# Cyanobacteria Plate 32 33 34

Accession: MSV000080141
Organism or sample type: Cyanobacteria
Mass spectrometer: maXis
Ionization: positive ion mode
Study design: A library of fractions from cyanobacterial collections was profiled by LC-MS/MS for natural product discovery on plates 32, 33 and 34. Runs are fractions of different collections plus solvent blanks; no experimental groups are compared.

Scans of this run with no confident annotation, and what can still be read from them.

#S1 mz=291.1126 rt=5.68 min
very strong (> 50 %): 291.1128 [precursor]
medium (5–20 %): 275.2012
weak (≤ 5 %): 91.0546 [C7H7+] / 95.0908 / 105.0704 [C8H9+] / 117.0781 / 131.0813 / 145.0998 / 147.1147 / 159.0782 [C9H12NaO+] / 173.0954 [C12H13O+]
Identity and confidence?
Likely formula C15H21ClO2 ([M+Na]+, ion C15H21ClNaO2+). Another ion of the same compound would help confirm this.

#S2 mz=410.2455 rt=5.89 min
very strong (> 50 %): 183.0572 [C10H12ClO+] / 378.2191 [C22H33ClNO2+ (loss of CH4O)]
strong (20–50 %): 185.0552 / 379.2225 / 380.2206 / 410.2456 [precursor]
medium (5–20 %): 119.0844 [C9H11+] / 147.0800 [C10H11O+] / 164.1055 / 182.0744 / 184.0609 / 200.0847 [C10H15ClNO+] / 202.0783 / 381.2207 [C22H34ClO3+ (loss of CH3N)]
weak (≤ 5 %): 197.1706
Which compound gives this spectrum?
[M+H]+ of C23H36ClNO3; a weak lead is Malyngamide Y, CCCCCC(CC=CCCC(=O)NCC(=CCl)C1=CCCC(C)C1=O)OC or something close to it.
Chance of each structure for C23H36ClNO3 [M+H]+: Malyngamide Y, CCCCCC(CC=CCCC(=O)NCC(=CCl)C1=CCCC(C)C1=O)OC, p=39%; CCCCCC(CC=CCCC(=O)NCCC(=CCl)C1=CCCCC1=O)OC (in silico), p=3%; something else, p=58%

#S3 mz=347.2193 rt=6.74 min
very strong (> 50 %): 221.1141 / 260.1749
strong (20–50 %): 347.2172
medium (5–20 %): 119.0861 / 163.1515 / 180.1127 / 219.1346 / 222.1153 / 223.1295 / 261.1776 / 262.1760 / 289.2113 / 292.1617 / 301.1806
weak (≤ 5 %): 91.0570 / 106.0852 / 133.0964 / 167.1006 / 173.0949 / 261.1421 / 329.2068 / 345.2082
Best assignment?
Fragments with one fitting formula: 119.0861 C9H11+. Formula candidates: C19H32NaO4+ (score 0.08, explains 53%). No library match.

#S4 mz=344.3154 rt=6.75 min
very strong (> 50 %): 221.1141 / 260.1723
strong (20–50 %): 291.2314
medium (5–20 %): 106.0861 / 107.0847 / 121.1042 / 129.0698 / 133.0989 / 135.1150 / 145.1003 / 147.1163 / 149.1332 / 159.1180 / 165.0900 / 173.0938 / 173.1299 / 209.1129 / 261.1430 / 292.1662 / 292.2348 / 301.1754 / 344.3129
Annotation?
Ion formula C20H42NO3+; adduct and structure open. This scan alone may not settle the call. Some main peaks are unassigned, so the spectrum may be mixed.

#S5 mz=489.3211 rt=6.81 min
very strong (> 50 %): 135.0804 [C9H11O+] / 265.1796 [C16H25O3+]
medium (5–20 %): 107.0502 [C7H7O+] / 131.1052 / 136.0827 / 209.1191 / 266.1837 / 487.3619
weak (≤ 5 %): 161.0965 / 266.2573 / 267.1860 / 392.2268
Best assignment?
Tentative composition C29H45O6+. This scan alone may not settle the call.
Chance of each structure for C29H44O6 [M+H]+: CCCCOCC(O)COc1ccc(C(C)(C)c2ccc(OCC(O)COCCCC)cc2)cc1, p=10%; Cortisol octanoate, CCCCCCCC(=O)OCC(=O)C1(O)CCC2C3CCC4=CC(=O)CCC4(C)C3C(O)CC21C, p=4%; CCCOCCOCCOc1ccc(C(C)(C)c2ccc(OCCOCCOCCC)cc2)cc1, p=3%; something else, p=83%

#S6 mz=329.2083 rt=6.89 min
very strong (> 50 %): 329.2076 [precursor]
medium (5–20 %): 119.0830 / 121.0996 / 129.0701 [C10H9+] / 131.0845 [C10H11+] / 133.1036 / 141.0723 / 149.0949 [C10H13O+] / 159.1171 [C12H15+] / 161.1375 / 171.1155 [C13H15+] / 177.0880 [C9H14NaO2+] / 177.1272 [C12H17O+] / 183.1120 / 189.1271 [C13H17O+] / 193.1019 / 229.1248 / 237.2208 [C16H29O+ (loss of C3HNaO2)] / 253.1942 / 281.1939 / 299.2011 / 313.2107
Which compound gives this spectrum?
Tentative composition C19H30NaO3+.
Chance of each structure for C19H30O3 [M+Na]+: CC12CC(O)C3C(CCC4CC(O)CCC43C)C1CCC2=O, p=25%; something else, p=75%

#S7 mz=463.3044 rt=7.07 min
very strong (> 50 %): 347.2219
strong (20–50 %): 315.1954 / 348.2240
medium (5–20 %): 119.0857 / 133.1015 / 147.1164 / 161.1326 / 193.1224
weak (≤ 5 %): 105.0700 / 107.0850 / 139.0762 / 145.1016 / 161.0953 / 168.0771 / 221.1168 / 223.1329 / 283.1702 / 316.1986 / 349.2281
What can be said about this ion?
Fragments with one fitting formula: 161.1326 C12H17+, 147.1164 C11H15+, 133.1015 C10H13+, 119.0857 C9H11+. Formula: undetermined. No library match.

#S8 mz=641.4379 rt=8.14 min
very strong (> 50 %): 641.4363 [precursor]
strong (20–50 %): 317.2080 / 347.2188
medium (5–20 %): 149.0936 [C8H14NaO+] / 206.1289 [C11H16N3O+] / 213.1456 / 249.1448 / 275.1977 / 300.2023 / 315.1880 [C13H28N2NaO5+] / 318.2095 / 319.1485 / 345.1999 [C15H26N6NaO2+] / 348.2184 / 359.1596 / 638.4066 / 639.3967
Which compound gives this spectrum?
Tentative composition C33H58N6NaO5+.

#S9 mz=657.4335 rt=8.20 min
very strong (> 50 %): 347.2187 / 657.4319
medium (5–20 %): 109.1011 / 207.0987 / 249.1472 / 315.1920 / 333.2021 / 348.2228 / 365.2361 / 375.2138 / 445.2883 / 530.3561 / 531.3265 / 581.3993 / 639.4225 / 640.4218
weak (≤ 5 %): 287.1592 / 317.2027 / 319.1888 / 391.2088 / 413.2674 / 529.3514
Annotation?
Mass differences fit H2O to 639.4225. Fragments with one fitting formula: 109.1011 C8H13+. Formula: undetermined. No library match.

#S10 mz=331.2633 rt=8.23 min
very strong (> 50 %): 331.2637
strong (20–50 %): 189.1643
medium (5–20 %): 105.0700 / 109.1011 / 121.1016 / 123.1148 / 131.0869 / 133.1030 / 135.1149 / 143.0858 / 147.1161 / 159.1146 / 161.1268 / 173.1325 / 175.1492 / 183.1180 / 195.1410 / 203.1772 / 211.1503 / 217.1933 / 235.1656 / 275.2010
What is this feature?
Ion formula C22H35O2+; adduct and structure open. This scan alone may not settle the call.

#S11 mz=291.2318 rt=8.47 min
very strong (> 50 %): 291.2318 [precursor]
strong (20–50 %): 135.1160 [C10H15+] / 259.2060 [C18H27O+ (loss of CH4O)]
medium (5–20 %): 105.0691 [C8H9+] / 121.1014 [C9H13+] / 131.0850 [C10H11+] / 133.1019 [C10H13+] / 147.1174 [C11H15+] / 149.1320 [C11H17+] / 159.1143 / 161.1306 / 163.1473 [C12H19+] / 171.1167 / 175.1493 / 209.1488 / 217.1966 / 221.1514 / 231.1742 [C16H23O+ (loss of C3H8O)] / 231.2089 / 235.1688 [C15H23O2+ (loss of C4H8)] / 241.1941 [C18H25+ (loss of CH6O2)] / 260.2076
Identity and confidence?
Tentatively the lipid FA 18:4 methyl ester (C19H30O2, [M+H]+).

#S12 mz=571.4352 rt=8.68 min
very strong (> 50 %): 275.1998 [C18H27O2+]
strong (20–50 %): 261.2208 [C18H29O+] / 293.2114 [C18H29O3+]
medium (5–20 %): 109.1012 [C8H13+] / 121.1017 [C9H13+] / 131.0848 [C10H11+] / 133.1012 [C10H13+] / 135.1174 [C10H15+] / 145.0998 / 147.1169 [C11H15+] / 149.1329 [C11H17+] / 155.1051 / 159.1186 / 161.1320 [C12H17+] / 173.1312 [C13H17+] / 203.1262 / 257.1923 / 276.2037 / 277.2127 / 553.4257 [C36H57O4+ (loss of H2O)] / 554.4285 / 571.4336 [precursor]
Best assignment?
Tentative composition C36H59O5+.

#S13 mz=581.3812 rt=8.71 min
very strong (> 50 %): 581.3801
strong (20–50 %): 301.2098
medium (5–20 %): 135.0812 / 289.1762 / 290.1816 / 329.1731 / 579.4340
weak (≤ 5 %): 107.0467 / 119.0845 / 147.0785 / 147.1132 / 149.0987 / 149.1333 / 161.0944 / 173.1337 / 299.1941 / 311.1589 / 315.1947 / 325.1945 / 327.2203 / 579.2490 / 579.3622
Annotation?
Fragments with one fitting formula: 149.1333 C11H17+, 135.0812 C9H11O+. Formula: undetermined. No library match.

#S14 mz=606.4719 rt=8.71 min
very strong (> 50 %): 275.2000 [C18H27O2+]
strong (20–50 %): 293.2105 [C18H29O3+] / 311.1586
medium (5–20 %): 119.0864 [C9H11+] / 125.0969 [C8H13O+] / 131.0829 / 135.1153 / 137.0956 [C9H13O+] / 145.1048 / 147.1169 [C11H15+] / 155.1045 / 187.1480 [C14H19+] / 189.1281 [C13H17O+] / 257.1910 [C18H25O+] / 261.2227 [C18H29O+] / 276.2009 / 291.1972 / 337.3088 [C22H41O2+] / 553.4222 [C36H57O4+ (loss of 2 H2O + NH3)] / 554.4293 [C36H58O4+•] / 571.4318 [C36H59O5+ (loss of H2O + NH3)] / 604.4407
What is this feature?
Tentative composition C36H64NO6+.

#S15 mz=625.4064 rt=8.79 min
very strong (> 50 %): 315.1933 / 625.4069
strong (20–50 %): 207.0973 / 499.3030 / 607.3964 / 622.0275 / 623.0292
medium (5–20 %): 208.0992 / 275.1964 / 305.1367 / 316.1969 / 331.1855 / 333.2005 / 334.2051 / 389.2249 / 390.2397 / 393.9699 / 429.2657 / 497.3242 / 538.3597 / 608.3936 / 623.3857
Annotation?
Mass differences fit H2O to 607.3964. Formula: undetermined. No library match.
